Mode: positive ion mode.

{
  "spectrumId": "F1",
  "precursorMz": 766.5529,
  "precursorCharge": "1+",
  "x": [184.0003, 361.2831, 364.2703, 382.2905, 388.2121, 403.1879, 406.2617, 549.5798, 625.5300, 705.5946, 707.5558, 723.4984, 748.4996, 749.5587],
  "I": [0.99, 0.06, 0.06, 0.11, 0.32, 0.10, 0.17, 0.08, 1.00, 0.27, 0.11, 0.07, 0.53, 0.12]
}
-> Tentative composition C40H81NO10P+. Likely class: Glycerophospholipids. Confidence 0.74. Elutes at 45.8 min.
Peak formulas, by exact mass: m/z 184.0003 C3H7NO6P+; m/z 361.2831 C20H42O3P+; m/z 625.5300 C38H74O4P+ (loss of C2H7NO6); m/z 707.5558 C39H80O8P+ (loss of CHNO2)

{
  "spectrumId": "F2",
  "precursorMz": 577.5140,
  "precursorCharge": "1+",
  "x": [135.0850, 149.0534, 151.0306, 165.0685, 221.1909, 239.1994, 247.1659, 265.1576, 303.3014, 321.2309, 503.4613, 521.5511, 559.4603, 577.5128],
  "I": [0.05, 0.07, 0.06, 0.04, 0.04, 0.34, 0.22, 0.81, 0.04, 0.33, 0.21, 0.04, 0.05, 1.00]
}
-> Tentative composition C37H69O4+. Elutes at 46.2 min.

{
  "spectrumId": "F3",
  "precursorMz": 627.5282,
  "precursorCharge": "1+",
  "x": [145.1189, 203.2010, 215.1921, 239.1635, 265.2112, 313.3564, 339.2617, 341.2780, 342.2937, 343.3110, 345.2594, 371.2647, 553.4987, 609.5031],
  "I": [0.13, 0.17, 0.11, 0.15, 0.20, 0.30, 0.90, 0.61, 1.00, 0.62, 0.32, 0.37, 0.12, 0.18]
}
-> Composition C41H71O4+; not identified further. This scan alone may not settle the call. Much of the strong signal is not assigned to this ion. Elutes at 46.3 min.

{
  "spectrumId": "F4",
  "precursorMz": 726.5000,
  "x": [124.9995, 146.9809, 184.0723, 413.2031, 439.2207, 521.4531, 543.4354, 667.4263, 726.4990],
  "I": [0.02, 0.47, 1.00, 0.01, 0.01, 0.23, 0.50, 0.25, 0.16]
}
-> Tentative composition C38H74NNaO8P+. Likely class: Glycerophospholipids. This scan alone may not settle the call. Confidence 0.83. Elutes at 46.3 min.
Peak formulas, by exact mass: m/z 146.9809 C2H5NaO4P+; m/z 667.4263 C35H65NaO8P+ (loss of C3H9N); m/z 726.4990 precursor

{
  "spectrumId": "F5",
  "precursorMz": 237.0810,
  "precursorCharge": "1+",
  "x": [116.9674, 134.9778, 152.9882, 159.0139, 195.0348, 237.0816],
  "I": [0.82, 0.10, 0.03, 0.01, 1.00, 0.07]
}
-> Reads as calcium adduct ion (CaC8H21O3S+). Confidence 0.93. Elutes at 46.5 min.

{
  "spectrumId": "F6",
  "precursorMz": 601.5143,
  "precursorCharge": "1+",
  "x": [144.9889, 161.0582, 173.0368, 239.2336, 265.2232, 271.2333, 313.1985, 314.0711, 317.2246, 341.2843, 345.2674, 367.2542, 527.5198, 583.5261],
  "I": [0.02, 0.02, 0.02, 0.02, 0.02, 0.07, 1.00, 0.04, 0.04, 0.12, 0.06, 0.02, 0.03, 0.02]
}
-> Tentative composition C39H69O4+. Much of the strong signal is not assigned to this ion. Elutes at 46.6 min.

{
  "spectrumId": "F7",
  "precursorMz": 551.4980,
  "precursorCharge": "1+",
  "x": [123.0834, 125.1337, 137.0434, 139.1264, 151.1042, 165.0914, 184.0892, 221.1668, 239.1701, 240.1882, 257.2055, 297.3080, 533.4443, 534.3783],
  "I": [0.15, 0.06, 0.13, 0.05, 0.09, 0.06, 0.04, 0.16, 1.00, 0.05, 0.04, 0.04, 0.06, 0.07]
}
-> Composition C35H67O4+; not identified further. This scan alone may not settle the call. Elutes at 46.6 min.

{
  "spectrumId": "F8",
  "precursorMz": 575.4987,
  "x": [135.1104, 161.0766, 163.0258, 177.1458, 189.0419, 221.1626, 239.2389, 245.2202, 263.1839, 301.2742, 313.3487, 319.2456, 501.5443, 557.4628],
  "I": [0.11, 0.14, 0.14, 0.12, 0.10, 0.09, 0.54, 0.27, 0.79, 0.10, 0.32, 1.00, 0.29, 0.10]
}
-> Composition C37H67O4+; not identified further. This scan alone may not settle the call. Much of the strong signal is not assigned to this ion. Elutes at 46.8 min.

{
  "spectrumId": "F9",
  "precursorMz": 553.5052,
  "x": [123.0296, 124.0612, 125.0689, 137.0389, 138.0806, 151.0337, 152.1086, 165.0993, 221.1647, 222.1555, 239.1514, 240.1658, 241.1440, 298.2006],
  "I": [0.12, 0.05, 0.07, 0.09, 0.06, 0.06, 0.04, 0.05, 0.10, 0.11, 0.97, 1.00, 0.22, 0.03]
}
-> Tentative composition C35H67O4+. What was isolated is the M+2 isotope of that ion. Elutes at 46.8 min.

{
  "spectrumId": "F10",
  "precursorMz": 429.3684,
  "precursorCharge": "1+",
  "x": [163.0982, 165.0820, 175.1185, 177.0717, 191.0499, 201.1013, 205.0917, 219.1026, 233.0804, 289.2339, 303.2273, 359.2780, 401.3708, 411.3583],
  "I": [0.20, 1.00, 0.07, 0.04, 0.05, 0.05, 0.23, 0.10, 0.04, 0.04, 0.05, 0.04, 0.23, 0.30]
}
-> Composition C29H49O2+; not identified further. This scan alone may not settle the call. Much of the strong signal is not assigned to this ion. Elutes at 47.0 min.

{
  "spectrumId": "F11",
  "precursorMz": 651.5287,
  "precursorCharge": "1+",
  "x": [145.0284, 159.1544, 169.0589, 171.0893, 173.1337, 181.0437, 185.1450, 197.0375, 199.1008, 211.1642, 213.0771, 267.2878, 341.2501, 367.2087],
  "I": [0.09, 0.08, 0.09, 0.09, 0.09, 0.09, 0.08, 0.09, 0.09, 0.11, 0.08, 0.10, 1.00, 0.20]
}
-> Composition C43H71O4+; not identified further. This scan alone may not settle the call. Elutes at 47.1 min.

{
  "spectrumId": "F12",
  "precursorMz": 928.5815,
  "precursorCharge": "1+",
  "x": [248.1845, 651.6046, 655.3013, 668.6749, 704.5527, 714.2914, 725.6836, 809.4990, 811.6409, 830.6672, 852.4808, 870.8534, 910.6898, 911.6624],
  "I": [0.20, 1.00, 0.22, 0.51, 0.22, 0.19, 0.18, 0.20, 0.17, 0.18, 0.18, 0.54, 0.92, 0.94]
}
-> Tentative composition C49H87NO13P+. This ion alone may not settle the call. Much of the strong signal is not assigned to this ion. Elutes at 47.1 min.

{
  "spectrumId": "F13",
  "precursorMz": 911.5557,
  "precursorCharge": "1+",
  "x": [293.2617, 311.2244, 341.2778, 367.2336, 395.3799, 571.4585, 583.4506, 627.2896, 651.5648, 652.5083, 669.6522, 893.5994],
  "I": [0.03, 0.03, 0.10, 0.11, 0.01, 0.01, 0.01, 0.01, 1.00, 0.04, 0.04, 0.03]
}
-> Composition C49H84O13P+; not identified further. This scan alone may not settle the call. Elutes at 47.1 min.

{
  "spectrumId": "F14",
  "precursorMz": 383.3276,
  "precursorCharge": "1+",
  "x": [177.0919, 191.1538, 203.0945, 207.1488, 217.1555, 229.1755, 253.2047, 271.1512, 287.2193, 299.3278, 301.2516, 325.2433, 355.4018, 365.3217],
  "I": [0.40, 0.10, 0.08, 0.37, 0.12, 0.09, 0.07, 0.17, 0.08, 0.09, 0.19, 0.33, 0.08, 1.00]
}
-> Tentative composition C27H43O+. Much of the strong signal is not assigned to this ion. Elutes at 47.1 min.

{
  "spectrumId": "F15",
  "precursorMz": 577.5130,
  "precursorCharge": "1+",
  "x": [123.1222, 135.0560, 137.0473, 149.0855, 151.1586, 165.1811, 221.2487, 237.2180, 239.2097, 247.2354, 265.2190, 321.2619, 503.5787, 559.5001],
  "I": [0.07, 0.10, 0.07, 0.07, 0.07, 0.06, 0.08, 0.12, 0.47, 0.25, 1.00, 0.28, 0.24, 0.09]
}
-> Composition C37H69O4+; not identified further. This scan alone may not settle the call. Much of the strong signal is not assigned to this ion. Elutes at 47.3 min.

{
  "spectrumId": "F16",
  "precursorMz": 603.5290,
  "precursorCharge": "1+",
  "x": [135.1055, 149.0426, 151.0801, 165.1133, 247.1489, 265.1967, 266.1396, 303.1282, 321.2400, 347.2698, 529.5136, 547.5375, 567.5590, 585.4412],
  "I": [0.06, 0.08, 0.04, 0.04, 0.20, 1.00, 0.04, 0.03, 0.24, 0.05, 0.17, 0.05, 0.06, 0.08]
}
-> Tentative composition C39H71O4+. Elutes at 47.3 min.

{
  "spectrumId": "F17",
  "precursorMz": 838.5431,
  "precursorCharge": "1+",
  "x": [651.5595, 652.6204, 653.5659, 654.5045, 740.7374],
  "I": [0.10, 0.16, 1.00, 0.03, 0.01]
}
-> Tentative composition C46H79NO10P+. What was isolated is the M+2 isotope of that ion. Elutes at 47.7 min.

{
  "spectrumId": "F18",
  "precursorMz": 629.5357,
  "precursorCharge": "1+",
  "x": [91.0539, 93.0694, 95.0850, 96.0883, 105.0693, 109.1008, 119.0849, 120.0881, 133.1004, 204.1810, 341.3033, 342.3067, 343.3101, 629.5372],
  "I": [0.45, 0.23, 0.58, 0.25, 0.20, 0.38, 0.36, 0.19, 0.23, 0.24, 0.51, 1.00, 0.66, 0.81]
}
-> Tentative composition C41H71O4+. What was isolated is the M+2 isotope of that ion. Confidence 0.54. Elutes at 47.7 min.

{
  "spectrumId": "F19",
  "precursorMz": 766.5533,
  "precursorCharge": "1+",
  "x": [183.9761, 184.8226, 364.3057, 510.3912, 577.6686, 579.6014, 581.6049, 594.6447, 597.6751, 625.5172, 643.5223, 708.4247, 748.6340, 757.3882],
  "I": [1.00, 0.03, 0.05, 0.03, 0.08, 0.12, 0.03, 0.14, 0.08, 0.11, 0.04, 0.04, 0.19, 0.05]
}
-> Tentative composition C40H81NO10P+. Confidence 0.67. Elutes at 47.9 min.
Peak formulas, by exact mass: m/z 579.6014 C39H79O2+ (loss of CH2NO8P)

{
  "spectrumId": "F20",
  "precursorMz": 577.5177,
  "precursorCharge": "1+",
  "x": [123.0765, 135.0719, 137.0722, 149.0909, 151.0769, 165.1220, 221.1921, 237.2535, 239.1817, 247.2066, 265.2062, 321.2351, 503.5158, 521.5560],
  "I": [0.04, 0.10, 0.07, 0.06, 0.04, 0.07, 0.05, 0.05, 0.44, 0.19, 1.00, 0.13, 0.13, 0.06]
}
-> Fragments with one fitting formula: 165.1220 C6H17N2O3+, 149.0909 C5H13N2O3+. No formula scored well. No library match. Elutes at 48.4 min.

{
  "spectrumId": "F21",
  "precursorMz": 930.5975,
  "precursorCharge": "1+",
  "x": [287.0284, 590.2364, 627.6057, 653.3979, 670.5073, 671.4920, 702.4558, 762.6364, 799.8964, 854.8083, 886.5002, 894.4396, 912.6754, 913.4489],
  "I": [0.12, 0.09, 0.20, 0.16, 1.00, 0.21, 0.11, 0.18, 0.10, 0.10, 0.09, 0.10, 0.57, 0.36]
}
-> Tentative composition C49H89NO13P+. This scan alone may not settle the call. Elutes at 48.5 min.

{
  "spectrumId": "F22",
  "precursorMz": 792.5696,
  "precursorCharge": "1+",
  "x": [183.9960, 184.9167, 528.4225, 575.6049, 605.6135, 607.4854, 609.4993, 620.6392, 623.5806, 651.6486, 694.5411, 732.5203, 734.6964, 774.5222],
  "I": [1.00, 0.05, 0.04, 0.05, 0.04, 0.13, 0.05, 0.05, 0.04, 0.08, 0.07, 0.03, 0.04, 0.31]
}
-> Tentative composition C42H83NO10P+. Elutes at 48.5 min.

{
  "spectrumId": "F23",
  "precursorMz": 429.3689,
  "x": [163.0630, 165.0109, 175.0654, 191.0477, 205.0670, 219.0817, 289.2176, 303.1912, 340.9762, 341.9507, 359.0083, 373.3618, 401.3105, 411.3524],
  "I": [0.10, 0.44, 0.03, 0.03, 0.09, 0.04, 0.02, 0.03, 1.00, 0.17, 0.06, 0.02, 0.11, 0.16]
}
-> Composition C29H49O2+; not identified further. This scan alone may not settle the call. Much of the strong signal is not assigned to this ion. Elutes at 49.0 min.

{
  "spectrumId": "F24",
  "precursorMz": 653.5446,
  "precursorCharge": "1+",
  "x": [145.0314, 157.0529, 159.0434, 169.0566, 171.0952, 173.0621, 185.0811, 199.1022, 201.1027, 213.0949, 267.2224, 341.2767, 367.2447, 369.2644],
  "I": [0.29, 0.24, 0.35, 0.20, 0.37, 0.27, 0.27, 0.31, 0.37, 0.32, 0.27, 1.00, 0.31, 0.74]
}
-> Composition C43H73O4+; not identified further. This scan alone may not settle the call. Much of the strong signal is not assigned to this ion. Elutes at 49.3 min.

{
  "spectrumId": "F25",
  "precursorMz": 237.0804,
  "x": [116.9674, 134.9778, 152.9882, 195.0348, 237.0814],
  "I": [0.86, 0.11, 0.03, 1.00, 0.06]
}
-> Reads as calcium adduct ion (CaC8H21O3S+). Confidence 0.93. Elutes at 49.6 min.

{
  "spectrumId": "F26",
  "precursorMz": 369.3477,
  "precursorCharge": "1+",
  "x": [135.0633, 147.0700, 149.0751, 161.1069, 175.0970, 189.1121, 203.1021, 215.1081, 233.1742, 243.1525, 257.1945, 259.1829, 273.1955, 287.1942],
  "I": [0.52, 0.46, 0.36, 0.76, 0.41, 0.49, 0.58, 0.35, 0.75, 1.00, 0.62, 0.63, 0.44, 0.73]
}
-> Composition C27H45+; not identified further. This scan alone may not settle the call. Much of the strong signal is not assigned to this ion. Elutes at 50.2 min.

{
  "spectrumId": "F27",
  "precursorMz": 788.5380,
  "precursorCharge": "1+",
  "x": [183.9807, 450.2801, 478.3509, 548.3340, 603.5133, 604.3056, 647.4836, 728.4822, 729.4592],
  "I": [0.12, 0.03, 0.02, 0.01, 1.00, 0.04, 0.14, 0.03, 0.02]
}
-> Composition C42H79NO10P+; not identified further. Likely class: Glycerophospholipids. This scan alone may not settle the call. Confidence 0.91. Elutes at 51.0 min.
Peak formulas, by exact mass: m/z 603.5133 C35H71O7+ (loss of C7H8NO3P); m/z 647.4836 C39H67O7+ (loss of C3H12NO3P)

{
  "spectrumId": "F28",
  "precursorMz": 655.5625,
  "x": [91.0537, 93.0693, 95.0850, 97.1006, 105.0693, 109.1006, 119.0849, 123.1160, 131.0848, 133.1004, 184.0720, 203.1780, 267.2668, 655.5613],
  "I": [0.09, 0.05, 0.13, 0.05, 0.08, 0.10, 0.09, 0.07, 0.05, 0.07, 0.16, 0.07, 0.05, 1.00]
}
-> Fragments with one fitting formula: 133.1004 C10H13+, 131.0848 C10H11+, 123.1160 C9H15+, 119.0849 C9H11+, 109.1006 C8H13+, 105.0693 C8H9+, 97.1006 C7H13+, 95.0850 C7H11+, 93.0693 C7H9+, 91.0537 C7H7+. Often a marker: 91.0537 (benzyl or tropylium); isomers are possible. No formula scored well. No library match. Elutes at 51.5 min.

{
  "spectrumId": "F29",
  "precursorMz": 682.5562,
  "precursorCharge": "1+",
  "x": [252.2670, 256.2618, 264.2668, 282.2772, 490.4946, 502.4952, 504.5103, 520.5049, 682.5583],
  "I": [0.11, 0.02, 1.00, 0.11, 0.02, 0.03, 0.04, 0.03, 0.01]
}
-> Tentatively the lipid HexCer 34:1;O2 (C40H77NO8, [M+H-H2O]+). Confidence 0.59. Elutes at 51.7 min.
Peak formulas, by exact mass: m/z 252.2670 C17H34N+; m/z 264.2668 C18H34N+; m/z 282.2772 C18H36NO+; m/z 504.5103 C34H66NO+ (loss of C6H10O6); m/z 682.5583 precursor

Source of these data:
Species: Mus musculus
Run details: method: LC-MS/MS lipidomics, HSS T3 column, Velos Orbitrap, positive mode; material: lung; strain: C57BL/6J
Project: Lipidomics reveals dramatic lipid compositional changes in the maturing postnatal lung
Tags: lipidomics, metabolomics, lung, development, proteomics
Accession: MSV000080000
